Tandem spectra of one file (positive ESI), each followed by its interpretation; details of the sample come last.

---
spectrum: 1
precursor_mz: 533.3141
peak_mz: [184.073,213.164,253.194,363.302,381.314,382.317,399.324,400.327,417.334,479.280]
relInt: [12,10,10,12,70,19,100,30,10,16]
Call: The ion is C27H49O8S+. Much of the strong signal is not assigned to this ion. Retention time: 4.8 min.

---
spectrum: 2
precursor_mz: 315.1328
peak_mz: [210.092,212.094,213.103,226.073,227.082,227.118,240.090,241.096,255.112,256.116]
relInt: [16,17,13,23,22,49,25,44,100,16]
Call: Tentatively DMCM, CCc1c(C(=O)OC)ncc2[nH]c3cc(OC)c(OC)cc3c12 or a related isomer (C17H18N2O4, [M+H]+). Confidence 0.51. Retention time: 4.1 min.
Assigned peaks: 210.092 C14H12NO+; 213.103 C13H13N2O+; 227.082 C13H11N2O2+; 227.118 C14H15N2O+; 241.096 C14H13N2O2+; 255.112 C15H15N2O2+
Candidates for C17H18N2O4 [M+H]+, with the chance of each: DMCM, CCc1c(C(=O)OC)ncc2[nH]c3cc(OC)c(OC)cc3c12, p=0.32; CC(=O)OC1CCn2c3c(c(C)c21)C(=O)C(N1CC1)=C(C)C3=O, p=0.06; C=CC1=C(C)C(=Cc2[nH]c(C=O)c(CCC(=O)O)c2C)NC1=O, p=0.04; CC(=O)OC1CCc2c3c(n(C)c21)C(=O)C(N1CC1)=C(C)C3=O, p=0.03; something else, p=0.55

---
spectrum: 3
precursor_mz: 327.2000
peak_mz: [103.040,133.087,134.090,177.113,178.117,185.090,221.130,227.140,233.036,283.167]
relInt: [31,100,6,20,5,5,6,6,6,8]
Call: Tentatively heptaethylene glycol, OCCOCCOCCOCCOCCOCCOCCO (C14H30O8, [M+H]+). Likely class: Organooxygen compounds. Confidence 0.58. Retention time: 2.5 min.
Assigned peaks: 103.040 C4H7O3+; 133.087 C6H13O3+; 177.113 C8H17O4+
Candidates for C14H30O8 [M+H]+, with the chance of each: heptaethylene glycol, OCCOCCOCCOCCOCCOCCOCCO, p=0.58; something else, p=0.42

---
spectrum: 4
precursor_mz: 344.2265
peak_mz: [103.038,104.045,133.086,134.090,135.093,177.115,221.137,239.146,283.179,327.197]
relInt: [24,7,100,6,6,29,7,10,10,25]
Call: Best ion formula, uncertain: C14H34NO8+. This scan alone may not settle the call. Confidence 0.87. Retention time: 2.5 min.
Assigned peaks: 103.038 C4H7O3+; 133.086 C6H13O3+

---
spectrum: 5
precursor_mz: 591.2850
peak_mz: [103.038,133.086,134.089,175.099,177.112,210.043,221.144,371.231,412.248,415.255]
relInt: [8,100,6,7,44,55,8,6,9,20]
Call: Best ion formula, uncertain: C24H47O16+. Likely class: Organooxygen compounds. Confidence 0.74. Retention time: 2.8 min.
Assigned peaks: 103.038 C4H7O3+; 133.086 C6H13O3+; 177.112 C8H17O4+; 415.255 C18H39O10+

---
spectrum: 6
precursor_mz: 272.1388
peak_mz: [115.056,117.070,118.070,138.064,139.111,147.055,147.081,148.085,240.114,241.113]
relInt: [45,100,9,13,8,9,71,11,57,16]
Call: C15H18N3O2+; most likely C15H17N3O2 as [M+H]+. No structure assigned. Confidence 0.70. Retention time: 4.0 min.
Assigned peaks: 117.070 C9H9+; 139.111 C9H15O+; 147.055 C8H7N2O+; 147.081 C10H11O+; 240.114 C14H14N3O+

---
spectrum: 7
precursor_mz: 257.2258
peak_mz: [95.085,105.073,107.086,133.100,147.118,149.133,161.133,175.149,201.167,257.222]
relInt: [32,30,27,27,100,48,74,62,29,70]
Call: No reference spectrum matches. Tentative formulas, best first: C19H29+, score 0.79. If C19H29+: fragments: 175.149 C13H19+, 161.133 C12H17+, 149.133 C11H17+, 147.118 C11H15+, 133.100 C10H13+, 107.086 C8H11+, 95.085 C7H11+. Retention time: 4.5 min.

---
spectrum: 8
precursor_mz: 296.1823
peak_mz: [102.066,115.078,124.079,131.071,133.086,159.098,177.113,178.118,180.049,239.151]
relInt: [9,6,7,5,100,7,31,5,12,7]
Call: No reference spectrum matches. Tentative formulas, best first: C16H26NO4+, score 0.23. Retention time: 3.3 min.

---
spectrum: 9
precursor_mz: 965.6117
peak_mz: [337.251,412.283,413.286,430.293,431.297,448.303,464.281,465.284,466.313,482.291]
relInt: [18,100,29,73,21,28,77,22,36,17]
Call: C54H93O10S2+; most likely C27H46O5S as [2M+H]+. No structure assigned. Another ion of the same compound would help confirm this. Confidence 0.72. Retention time: 4.6 min.
Assigned peaks: 337.251 C24H33O+

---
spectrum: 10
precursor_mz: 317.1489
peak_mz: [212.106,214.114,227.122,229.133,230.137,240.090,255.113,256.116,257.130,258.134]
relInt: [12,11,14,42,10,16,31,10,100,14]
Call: C17H21N2O4+; most likely C17H20N2O4 as [M+H]+. No structure assigned. This scan alone may not settle the call. Confidence 0.81. Retention time: 3.9 min.
Assigned peaks: 212.106 C14H14NO+; 229.133 C14H17N2O+; 255.113 C15H15N2O2+; 257.130 C15H17N2O2+

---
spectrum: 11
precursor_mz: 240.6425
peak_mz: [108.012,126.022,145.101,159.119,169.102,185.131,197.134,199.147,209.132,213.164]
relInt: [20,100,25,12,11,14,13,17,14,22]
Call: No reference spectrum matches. No formula scored well. Retention time: 3.9 min.

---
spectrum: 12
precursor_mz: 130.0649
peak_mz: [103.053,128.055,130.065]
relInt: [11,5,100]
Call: The ion is C9H8N+. This scan alone may not settle the call. Confidence 0.97. Retention time: 1.0 min.
Assigned peaks: 103.053 C8H7+; 130.065 C9H8N+ precursor

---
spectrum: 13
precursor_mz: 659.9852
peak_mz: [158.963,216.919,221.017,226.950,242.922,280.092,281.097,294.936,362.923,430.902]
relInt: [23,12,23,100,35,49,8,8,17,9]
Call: Likely inorganic or metal-containing ion. This scan alone may not settle the call. Confidence 0.78. Retention time: 0.2 min.

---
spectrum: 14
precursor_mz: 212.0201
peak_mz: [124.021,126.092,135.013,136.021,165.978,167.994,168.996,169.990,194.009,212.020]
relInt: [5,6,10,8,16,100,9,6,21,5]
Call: Likely 2-(1,3-benzothiazol-2-ylsulfanyl)ethanol, OCCSc1nc2ccccc2s1 (C9H9NOS2, [M+H]+). Likely class: Benzothiazoles. Confidence 0.73. Retention time: 4.1 min.
Assigned peaks: 124.021 C6H6NS+; 136.021 C7H6NS+ from *c1nc2ccccc2s1; 165.978 C7H4NS2+; 167.994 C7H6NS2+; 194.009 C9H8NS2+; 212.020 C9H10NOS2+ precursor
Candidates for C9H9NOS2 [M+H]+, with the chance of each: 2-(1,3-benzothiazol-2-ylsulfanyl)ethanol, OCCSc1nc2ccccc2s1, p=0.73; 1-(1,3-benzothiazol-2-ylsulfanyl)ethanol, CC(O)Sc1nc2ccccc2s1, p=0.03; 2-(2,1-benzothiazol-3-ylsulfanyl)ethanol, OCCSc1snc2ccccc12, p=0.03; something else, p=0.21

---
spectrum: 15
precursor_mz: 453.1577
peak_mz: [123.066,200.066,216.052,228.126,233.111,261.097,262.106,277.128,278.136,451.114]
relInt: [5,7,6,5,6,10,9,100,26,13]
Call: C19H25N4O9+; most likely C19H24N4O9 as [M+H]+. No structure assigned. Likely class: Organooxygen compounds. Confidence 0.87. Retention time: 2.0 min.
Assigned peaks: 200.066 C7H10N3O4+; 216.052 C8H10NO6+

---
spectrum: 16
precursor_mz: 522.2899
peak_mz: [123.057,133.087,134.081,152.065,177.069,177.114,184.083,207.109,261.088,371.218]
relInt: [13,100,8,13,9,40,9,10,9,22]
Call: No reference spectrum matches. No formula scored well. Small ions: 134.081 C5H12NO3+. Retention time: 2.8 min.

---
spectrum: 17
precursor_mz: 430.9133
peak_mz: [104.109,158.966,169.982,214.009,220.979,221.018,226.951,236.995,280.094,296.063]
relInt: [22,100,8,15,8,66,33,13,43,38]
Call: Probably not a sample metabolite as such: salt cluster ion, C6O6F9Na4+. This scan alone may not settle the call. Confidence 0.93. Retention time: 0.2 min.

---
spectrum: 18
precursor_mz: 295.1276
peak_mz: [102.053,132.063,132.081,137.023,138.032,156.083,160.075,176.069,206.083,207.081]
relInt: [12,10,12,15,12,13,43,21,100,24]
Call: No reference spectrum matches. Tentative formulas, best first: C14H19N2O5+, score 0.52. Top candidate: [M+H]+ of C14H18N2O5. If C14H19N2O5+: main product ions: 206.083 C11H12NO3+, 176.069 C10H10NO2+, 160.075 C10H10NO+, 137.023 C7H5O3+, 132.081 C9H10N+, 102.053 C4H8NO2+. Retention time: 0.9 min.

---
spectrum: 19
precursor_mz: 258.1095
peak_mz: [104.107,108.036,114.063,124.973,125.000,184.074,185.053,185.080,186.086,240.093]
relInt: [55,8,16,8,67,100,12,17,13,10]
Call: The ion is C8H21NO6P+. Likely class: Glycerophospholipids. This scan alone may not settle the call. Confidence 0.97. Retention time: 0.4 min.
Assigned peaks: 104.107 C5H14NO+; 125.000 C2H6O4P+

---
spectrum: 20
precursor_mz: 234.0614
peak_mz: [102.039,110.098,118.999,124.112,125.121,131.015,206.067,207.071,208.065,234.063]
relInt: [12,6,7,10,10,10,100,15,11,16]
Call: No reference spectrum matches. Tentative formulas, best first: C9H16NO2S2+, score 0.42. Mass differences fit CO to 206.067. Retention time: 4.8 min.

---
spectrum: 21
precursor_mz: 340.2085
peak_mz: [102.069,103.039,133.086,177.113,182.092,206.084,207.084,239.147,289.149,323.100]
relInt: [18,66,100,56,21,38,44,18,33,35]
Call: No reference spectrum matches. Tentative formulas, best first: C18H30NO5+, score 0.12. Small ions: 103.039 C4H7O3+. Retention time: 3.4 min.

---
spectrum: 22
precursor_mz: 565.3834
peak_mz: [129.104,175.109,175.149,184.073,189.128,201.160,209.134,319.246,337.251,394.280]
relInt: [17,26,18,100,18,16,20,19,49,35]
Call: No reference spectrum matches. No formula scored well. Retention time: 4.8 min.

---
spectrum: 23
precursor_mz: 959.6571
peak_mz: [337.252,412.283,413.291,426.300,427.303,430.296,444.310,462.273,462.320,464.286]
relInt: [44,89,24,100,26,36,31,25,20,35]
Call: Best ion formula, uncertain: C54H91N2O12+. Confidence 0.54. Retention time: 4.9 min.
Assigned peaks: 337.252 C24H33O+; 412.283 C26H38NO3+; 426.300 C27H40NO3+; 430.296 C26H40NO4+; 444.310 C27H42NO4+; 462.320 C27H44NO5+; 464.286 C22H42NO9+

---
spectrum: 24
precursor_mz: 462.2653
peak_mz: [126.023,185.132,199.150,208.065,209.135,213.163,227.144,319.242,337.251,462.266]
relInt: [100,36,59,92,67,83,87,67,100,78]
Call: Best ion formula, uncertain: C26H40NO4S+. Confidence 0.64. Retention time: 3.8 min.
Assigned peaks: 126.023 C2H8NO3S+; 185.132 C14H17+; 199.150 C12H23S+; 208.065 C7H14NO4S+; 209.135 C13H21S+; 213.163 C16H21+; 227.144 C16H19O+; 337.251 C24H33O+; 462.266 C26H40NO4S+ precursor

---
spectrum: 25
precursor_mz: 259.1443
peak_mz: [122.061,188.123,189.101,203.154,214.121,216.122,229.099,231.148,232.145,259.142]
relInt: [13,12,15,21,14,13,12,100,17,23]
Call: Best ion formula, uncertain: C18H20Na+. Another ion of the same compound would help confirm this. Much of the strong signal is not assigned to this ion. Retention time: 4.0 min.

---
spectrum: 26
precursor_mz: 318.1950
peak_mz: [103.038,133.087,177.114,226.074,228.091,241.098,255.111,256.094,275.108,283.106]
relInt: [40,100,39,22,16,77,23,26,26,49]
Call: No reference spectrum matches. No formula scored well. Small ions: 103.038 C4H7O3+. Retention time: 3.4 min.

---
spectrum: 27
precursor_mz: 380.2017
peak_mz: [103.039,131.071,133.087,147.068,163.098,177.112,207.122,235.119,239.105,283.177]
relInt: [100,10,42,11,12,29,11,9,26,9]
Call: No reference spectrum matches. Tentative formulas, best first: C15H30N3O8+, score 0.10. Small ions: 103.039 C4H7O3+. Retention time: 3.5 min.

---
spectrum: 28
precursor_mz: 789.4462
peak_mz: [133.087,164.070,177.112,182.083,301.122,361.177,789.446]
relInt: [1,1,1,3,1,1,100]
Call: Best ion formula, uncertain: C34H70NaO18+. Another ion of the same compound would help confirm this. Retention time: 3.5 min.

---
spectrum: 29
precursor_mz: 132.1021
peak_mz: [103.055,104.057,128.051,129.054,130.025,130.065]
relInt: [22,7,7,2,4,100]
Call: Best ion formula, uncertain: C6H14NO2+. Much of the strong signal is not assigned to this ion. Retention time: 0.7 min.

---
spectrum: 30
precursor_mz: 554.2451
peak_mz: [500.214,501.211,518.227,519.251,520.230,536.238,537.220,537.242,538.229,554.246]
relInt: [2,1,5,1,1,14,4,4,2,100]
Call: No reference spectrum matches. Tentative formulas, best first: C38H33FNO2+, score 0.14. Mass differences fit NH3 to 537.220, H2O to 536.238, 2 H2O to 518.227, 3 H2O to 500.214. Retention time: 3.7 min.

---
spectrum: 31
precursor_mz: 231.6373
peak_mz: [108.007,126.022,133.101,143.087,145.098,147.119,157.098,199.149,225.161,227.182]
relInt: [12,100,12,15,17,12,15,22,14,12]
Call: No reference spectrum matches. No formula scored well. Retention time: 3.9 min.

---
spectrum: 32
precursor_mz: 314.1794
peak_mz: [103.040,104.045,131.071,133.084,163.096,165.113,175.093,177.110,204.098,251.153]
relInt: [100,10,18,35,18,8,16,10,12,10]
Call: Best ion formula, uncertain: C12H28NO8+. Confidence 0.54. Retention time: 2.1 min.
Assigned peaks: 131.071 C6H11O3+; 133.084 C6H13O3+; 163.096 C7H15O4+; 165.113 C7H17O4+

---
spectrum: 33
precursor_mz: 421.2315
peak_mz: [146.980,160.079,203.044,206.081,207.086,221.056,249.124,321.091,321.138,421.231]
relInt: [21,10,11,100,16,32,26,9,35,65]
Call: Tentatively Tri(butoxyethyl)phosphate, CCCCOCCOP(=O)(OCCOCCCC)OCCOCCCC (C18H39O7P, [M+Na]+). Likely class: Organic phosphoric acids and derivatives. This scan alone may not settle the call. Confidence 0.53. Retention time: 0.7 min.
Assigned peaks: 146.980 C2H5NaO4P+; 203.044 C6H13NaO4P+; 421.231 C18H39NaO7P+ precursor
Candidates for C18H39O7P [M+Na]+, with the chance of each: Tri(butoxyethyl)phosphate, CCCCOCCOP(=O)(OCCOCCCC)OCCOCCCC, p=0.59; something else, p=0.41

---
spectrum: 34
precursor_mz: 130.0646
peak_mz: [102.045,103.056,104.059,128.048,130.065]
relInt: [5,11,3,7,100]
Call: The ion is C9H8N+. This scan alone may not settle the call. Retention time: 0.7 min.

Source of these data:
Source given for the study: animalia
Mass spectrometer: maXis
Preparation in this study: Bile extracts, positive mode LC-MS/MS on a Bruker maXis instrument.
Material: bile
Method: positive mode LC-MS/MS, maXis
Study: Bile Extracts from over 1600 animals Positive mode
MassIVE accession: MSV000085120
